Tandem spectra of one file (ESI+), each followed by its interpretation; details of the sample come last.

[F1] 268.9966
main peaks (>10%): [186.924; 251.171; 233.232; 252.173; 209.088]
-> Likely salt cluster ion: C6H9O6Na4+. This scan alone may not settle the call. tR 5028 s.

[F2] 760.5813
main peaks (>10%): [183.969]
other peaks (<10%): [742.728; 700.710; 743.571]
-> The ion is C42H83NO8P+. This scan alone may not settle the call. Much of the strong signal is not assigned to this ion. tR 5035 s.

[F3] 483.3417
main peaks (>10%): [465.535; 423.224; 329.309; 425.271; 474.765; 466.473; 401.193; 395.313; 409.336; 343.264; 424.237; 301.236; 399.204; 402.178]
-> Ion formula probably C29H48NaO4+. Another ion of the same compound would help confirm this. tR 5037 s.

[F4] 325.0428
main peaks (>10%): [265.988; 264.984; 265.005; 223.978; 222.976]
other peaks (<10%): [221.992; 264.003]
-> Likely calcium adduct ion: CaC16H15NO2S+. tR 5041 s.

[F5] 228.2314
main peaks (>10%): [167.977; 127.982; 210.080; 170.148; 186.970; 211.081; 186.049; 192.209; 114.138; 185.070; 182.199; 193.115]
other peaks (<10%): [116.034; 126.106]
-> Ion formula probably C14H30NO+. This scan alone may not settle the call. Much of the strong signal is not assigned to this ion. tR 5056 s.

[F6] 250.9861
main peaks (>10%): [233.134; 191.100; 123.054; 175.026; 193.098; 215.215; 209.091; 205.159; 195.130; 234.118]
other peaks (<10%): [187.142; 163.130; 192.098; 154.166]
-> Reads as inorganic or metal-containing ion. This scan alone may not settle the call. tR 5057 s.

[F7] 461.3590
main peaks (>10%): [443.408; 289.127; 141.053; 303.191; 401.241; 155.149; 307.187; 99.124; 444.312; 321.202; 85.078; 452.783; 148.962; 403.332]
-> Ion formula probably C29H49O4+. This scan alone may not settle the call. Much of the strong signal is not assigned to this ion. tR 5059 s.

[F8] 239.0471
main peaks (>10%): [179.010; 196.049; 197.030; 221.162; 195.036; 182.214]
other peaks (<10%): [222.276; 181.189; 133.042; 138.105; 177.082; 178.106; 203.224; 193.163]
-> Reads as inorganic or metal-containing ion. This scan alone may not settle the call. tR 5060 s.

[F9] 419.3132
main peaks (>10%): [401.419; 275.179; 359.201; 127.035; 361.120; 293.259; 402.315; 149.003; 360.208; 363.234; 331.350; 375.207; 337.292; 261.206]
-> Ion formula probably C26H43O4+. This scan alone may not settle the call. Much of the strong signal is not assigned to this ion. tR 5061 s.

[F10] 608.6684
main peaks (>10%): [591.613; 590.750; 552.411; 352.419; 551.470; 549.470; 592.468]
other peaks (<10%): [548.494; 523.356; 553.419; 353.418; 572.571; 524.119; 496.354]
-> Ion formula probably C41H86NO+. This scan alone may not settle the call. tR 5065 s.

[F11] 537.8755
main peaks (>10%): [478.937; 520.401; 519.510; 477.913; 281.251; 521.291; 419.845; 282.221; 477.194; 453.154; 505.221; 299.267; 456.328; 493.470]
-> Reads as inorganic or metal-containing ion. This scan alone may not settle the call. tR 5074 s.

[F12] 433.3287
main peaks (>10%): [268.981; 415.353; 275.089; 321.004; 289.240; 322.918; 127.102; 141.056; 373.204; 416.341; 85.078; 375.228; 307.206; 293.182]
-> Ion formula probably C27H45O4+. This scan alone may not settle the call. Much of the strong signal is not assigned to this ion. tR 5080 s.

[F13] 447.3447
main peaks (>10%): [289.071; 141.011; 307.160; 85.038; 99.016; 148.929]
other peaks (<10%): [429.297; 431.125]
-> Ion formula probably C28H47O4+. This scan alone may not settle the call. Much of the strong signal is not assigned to this ion. tR 5083 s.

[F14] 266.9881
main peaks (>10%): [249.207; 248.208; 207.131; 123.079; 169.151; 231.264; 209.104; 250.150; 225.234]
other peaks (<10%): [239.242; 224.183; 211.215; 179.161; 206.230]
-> Reads as inorganic or metal-containing ion. This scan alone may not settle the call. tR 5084 s.

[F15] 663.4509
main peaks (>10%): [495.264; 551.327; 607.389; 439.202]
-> Tentatively Tris(2,4-di-tert-butylphenyl)phosphate, CC(C)(C)c1ccc(OP(=O)(Oc2ccc(C(C)(C)C)cc2C(C)(C)C)Oc2ccc(C(C)(C)C)cc2C(C)(C)C)c(C(C)(C)C)c1 (C42H63O4P, [M+H]+). tR 5084 s.
Chance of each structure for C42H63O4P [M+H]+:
0.54 Tris(2,4-di-tert-butylphenyl)phosphate, CC(C)(C)c1ccc(OP(=O)(Oc2ccc(C(C)(C)C)cc2C(C)(C)C)Oc2ccc(C(C)(C)C)cc2C(C)(C)C)c(C(C)(C)C)c1
0.04 tris(3,5-ditert-butylphenyl) phosphate, CC(C)(C)c1cc(OP(=O)(Oc2cc(C(C)(C)C)cc(C(C)(C)C)c2)Oc2cc(C(C)(C)C)cc(C(C)(C)C)c2)cc(C(C)(C)C)c1
0.42 something else
Peaks:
439.202 C26H32O4P+
495.264 C30H40O4P+ loss of C12H24
551.327 C34H48O4P+ loss of C8H16
607.389 C38H56O4P+ loss of C4H8

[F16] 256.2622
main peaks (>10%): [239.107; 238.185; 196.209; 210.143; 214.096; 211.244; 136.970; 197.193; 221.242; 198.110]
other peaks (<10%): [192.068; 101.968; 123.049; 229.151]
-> Ion formula probably C16H34NO+. This scan alone may not settle the call. Much of the strong signal is not assigned to this ion. tR 5094 s.

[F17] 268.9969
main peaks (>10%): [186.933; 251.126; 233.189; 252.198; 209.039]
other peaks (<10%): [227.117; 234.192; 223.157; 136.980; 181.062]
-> Likely salt cluster ion: C6H9O6Na4+. This scan alone may not settle the call. tR 5095 s.

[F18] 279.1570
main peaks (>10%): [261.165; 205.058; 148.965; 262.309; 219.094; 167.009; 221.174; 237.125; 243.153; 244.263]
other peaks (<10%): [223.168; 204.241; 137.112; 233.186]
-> The ion is C16H23O4+. This scan alone may not settle the call. Much of the strong signal is not assigned to this ion. tR 5097 s.

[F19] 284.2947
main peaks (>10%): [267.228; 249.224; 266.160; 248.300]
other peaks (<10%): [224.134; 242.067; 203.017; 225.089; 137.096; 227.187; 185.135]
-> Ion formula probably C18H38NO+. This scan alone may not settle the call. Much of the strong signal is not assigned to this ion. tR 5098 s.

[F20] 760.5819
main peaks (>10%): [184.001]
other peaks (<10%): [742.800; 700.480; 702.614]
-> Tentatively the lipid PC 34:1 (C42H83NO8P, [M]+). This scan alone may not settle the call. tR 5105 s.
Peaks:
184.001 C3H7NO6P+

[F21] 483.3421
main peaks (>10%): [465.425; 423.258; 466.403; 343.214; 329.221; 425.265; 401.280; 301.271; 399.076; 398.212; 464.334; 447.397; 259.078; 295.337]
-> Ion formula probably C29H48NaO4+. Another ion of the same compound would help confirm this. tR 5108 s.

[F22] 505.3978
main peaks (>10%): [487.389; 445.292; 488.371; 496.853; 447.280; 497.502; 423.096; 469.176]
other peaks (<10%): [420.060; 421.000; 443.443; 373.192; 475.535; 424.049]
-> The ion is C30H53N2O4+. tR 5120 s.

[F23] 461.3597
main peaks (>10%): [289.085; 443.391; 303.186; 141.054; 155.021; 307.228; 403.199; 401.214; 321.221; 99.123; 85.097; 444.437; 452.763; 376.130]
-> Ion formula probably C29H49O4+. This scan alone may not settle the call. Much of the strong signal is not assigned to this ion. tR 5122 s.

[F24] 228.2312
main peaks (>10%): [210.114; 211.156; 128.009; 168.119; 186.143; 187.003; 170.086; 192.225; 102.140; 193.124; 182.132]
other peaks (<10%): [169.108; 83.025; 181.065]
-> Ion formula probably C14H30NO+. This scan alone may not settle the call. Much of the strong signal is not assigned to this ion. tR 5126 s.

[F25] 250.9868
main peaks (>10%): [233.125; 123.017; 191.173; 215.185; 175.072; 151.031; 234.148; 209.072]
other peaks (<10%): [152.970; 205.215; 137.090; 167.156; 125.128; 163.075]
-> Reads as inorganic or metal-containing ion. This scan alone may not settle the call. tR 5127 s.

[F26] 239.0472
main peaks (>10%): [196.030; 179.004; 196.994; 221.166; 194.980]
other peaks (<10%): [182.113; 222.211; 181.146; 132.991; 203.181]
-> Reads as inorganic or metal-containing ion. This scan alone may not settle the call. tR 5129 s.

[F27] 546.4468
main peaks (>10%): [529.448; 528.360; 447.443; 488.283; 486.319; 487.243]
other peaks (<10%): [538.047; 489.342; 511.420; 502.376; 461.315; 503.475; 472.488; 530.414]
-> Ion formula probably C34H60NO4+. This scan alone may not settle the call. tR 5130 s.
Peaks:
529.448 C34H59NO3+•

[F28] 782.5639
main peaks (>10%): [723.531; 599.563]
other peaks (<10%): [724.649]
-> Lipid PC 34:1 (C42H82NO8P, [M+Na]+); chains and positions are not fixed. This scan alone may not settle the call. tR 5136 s.

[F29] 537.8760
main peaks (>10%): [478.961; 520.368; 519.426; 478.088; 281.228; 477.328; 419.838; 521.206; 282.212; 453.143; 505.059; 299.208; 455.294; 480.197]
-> Reads as inorganic or metal-containing ion. This scan alone may not settle the call. tR 5142 s.

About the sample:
Species: Homo sapiens
Mass spectrometer: LTQ Orbitrap Velos
Sample: time: 7 hours; material: Calu-3 2B4 cells; treatment: MERS-CoV delta35 mutant infection; method: lipidomics, positive mode
Project: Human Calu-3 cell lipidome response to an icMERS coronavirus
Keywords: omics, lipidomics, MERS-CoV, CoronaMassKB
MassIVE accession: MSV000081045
